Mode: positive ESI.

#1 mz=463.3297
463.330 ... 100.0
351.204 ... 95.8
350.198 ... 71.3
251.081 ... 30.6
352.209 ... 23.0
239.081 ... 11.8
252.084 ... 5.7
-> Tentatively 1,4-bis(octylamino)anthracene-9,10-dione, CCCCCCCCNc1ccc(NCCCCCCCC)c2c1C(=O)c1ccccc1C2=O or a related isomer (C30H42N2O2, [M+H]+). Likely class: Anthracenes. (p = 0.52). tR 3127 s.
Candidates for C30H42N2O2 [M+H]+, with the chance of each: 1,4-bis(octylamino)anthracene-9,10-dione, CCCCCCCCNc1ccc(NCCCCCCCC)c2c1C(=O)c1ccccc1C2=O (0.26); 1,4-bis(2-ethylhexylamino)anthracene-9,10-dione, CCCCC(CC)CNc1ccc(NCC(CC)CCCC)c2c1C(=O)c1ccccc1C2=O (0.26); other (0.48)
Assigned peaks: 239.081: C14H11N2O2+; 251.081: C15H11N2O2+; 350.198: C22H26N2O2+•; 351.204: C22H27N2O2+; 463.330: C30H43N2O2+ precursor

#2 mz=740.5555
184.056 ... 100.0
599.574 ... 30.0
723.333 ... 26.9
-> Tentative composition C42H79NO7P+. A better scan would help confirm this. Much of the strong signal is not assigned to this ion. tR 3128 s.

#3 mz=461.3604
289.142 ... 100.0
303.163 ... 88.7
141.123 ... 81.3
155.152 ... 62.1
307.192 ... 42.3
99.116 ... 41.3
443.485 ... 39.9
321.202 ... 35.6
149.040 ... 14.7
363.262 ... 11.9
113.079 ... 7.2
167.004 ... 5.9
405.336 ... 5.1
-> Ion formula C29H49O4+; adduct and structure open. A better scan would help confirm this. Much of the strong signal is not assigned to this ion. tR 3138 s.

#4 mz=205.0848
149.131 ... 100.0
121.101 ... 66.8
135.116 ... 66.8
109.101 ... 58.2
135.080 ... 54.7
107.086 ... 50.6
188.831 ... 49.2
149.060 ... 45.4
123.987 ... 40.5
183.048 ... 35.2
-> Tentative composition C12H13O3+. May be an in-source fragment. tR 3142 s.

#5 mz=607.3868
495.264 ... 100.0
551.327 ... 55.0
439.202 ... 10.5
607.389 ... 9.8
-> Likely formula C38H55O4P ([M+H]+, ion C38H56O4P+). (p = 0.86). tR 3162 s.
Candidates for C38H55O4P [M+H]+, with the chance of each: CC(C)(C)c1ccc(OP(=O)(Oc2ccc(C(C)(C)C)cc2C(C)(C)C)Oc2ccc(C(C)(C)C)cc2C(C)(C)C)cc1 (in silico) (0.16); (2-tert-butylphenyl) bis(2,4-ditert-butylphenyl) phosphate, CC(C)(C)c1ccc(OP(=O)(Oc2ccccc2C(C)(C)C)Oc2ccc(C(C)(C)C)cc2C(C)(C)C)c(C(C)(C)C)c1 (0.04); other (0.80)
Assigned peaks: 439.202: C26H32O4P+; 495.264: C30H40O4P+; 551.327: C34H48O4P+ loss of C4H8; 607.389: C38H56O4P+ precursor

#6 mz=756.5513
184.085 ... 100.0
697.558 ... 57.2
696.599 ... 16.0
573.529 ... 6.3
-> Ranked ion formulas (unconfirmed): C42H79NO8P+ (score 0.28, explains 70%). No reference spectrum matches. tR 3177 s.

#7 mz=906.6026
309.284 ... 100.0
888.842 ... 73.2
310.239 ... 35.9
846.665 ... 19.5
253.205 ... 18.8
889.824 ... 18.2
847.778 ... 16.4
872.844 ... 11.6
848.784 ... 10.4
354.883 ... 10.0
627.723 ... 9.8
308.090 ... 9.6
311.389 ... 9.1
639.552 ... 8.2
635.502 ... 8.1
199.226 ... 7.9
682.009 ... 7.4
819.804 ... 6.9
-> Tentative composition C47H89NO13P+. A better scan would help confirm this. Much of the strong signal is not assigned to this ion. tR 3178 s.

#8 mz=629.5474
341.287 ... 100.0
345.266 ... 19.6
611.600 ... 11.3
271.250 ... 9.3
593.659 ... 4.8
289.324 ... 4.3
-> Tentative composition C41H73O4+. tR 3186 s.

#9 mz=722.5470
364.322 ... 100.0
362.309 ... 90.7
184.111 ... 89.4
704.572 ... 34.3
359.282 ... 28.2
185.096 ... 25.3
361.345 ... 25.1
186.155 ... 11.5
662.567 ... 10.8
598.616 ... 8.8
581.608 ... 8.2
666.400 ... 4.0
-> Ranked ion formulas (unconfirmed): C42H77NO6P+ (score 0.14, explains 68%). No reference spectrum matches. tR 3204 s.

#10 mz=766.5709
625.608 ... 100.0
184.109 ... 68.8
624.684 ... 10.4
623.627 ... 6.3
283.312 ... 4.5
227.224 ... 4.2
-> Tentative composition C44H81NO7P+. tR 3208 s.

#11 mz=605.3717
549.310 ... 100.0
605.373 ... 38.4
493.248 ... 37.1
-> Neutral losses: C4H8 to 549.310. Ranked ion formulas (unconfirmed): C27H57O14+ (score 0.55, explains 96%); C38H54O4P+ (score 0.37, explains 100%). If right, neutral C27H56O14, [M+H]+. Under C27H57O14+: fragments: 549.310 C23H49O14+, 493.248 C19H41O14+. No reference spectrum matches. tR 3209 s.

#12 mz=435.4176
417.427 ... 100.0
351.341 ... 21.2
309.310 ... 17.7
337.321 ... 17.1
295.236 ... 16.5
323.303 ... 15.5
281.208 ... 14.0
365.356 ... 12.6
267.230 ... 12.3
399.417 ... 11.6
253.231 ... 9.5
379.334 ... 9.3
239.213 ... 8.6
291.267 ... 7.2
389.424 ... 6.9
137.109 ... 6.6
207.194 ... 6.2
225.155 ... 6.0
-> Ion formula C29H55O2+; adduct and structure open. A better scan would help confirm this. Much of the strong signal is not assigned to this ion. tR 3214 s.

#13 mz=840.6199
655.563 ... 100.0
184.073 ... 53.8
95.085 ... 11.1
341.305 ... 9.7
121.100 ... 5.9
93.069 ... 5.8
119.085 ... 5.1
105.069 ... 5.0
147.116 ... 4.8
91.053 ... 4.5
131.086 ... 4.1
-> Fragments with one fitting formula: 121.100 C9H13+, 119.085 C9H11+, 95.085 C7H11+, 93.069 C7H9+. No formula scored well. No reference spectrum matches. tR 3218 s.

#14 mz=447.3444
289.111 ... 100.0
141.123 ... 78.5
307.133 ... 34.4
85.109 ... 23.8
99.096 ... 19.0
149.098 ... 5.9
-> Tentative composition C28H47O4+. Much of the strong signal is not assigned to this ion. tR 3243 s.

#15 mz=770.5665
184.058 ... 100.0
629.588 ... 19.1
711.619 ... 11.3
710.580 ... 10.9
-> Tentative composition C43H81NO8P+. A better scan would help confirm this. tR 3246 s.

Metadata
Sample origin: Homo sapiens
Mass spectrometer: LTQ Orbitrap Velos
Study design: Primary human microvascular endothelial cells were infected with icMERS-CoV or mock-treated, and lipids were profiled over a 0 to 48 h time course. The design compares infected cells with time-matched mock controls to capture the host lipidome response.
Time: 48 h
Method: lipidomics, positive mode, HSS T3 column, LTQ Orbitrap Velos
Treatment: mock infection
Extract: MPLEx chloroform phase (lipids)
Material: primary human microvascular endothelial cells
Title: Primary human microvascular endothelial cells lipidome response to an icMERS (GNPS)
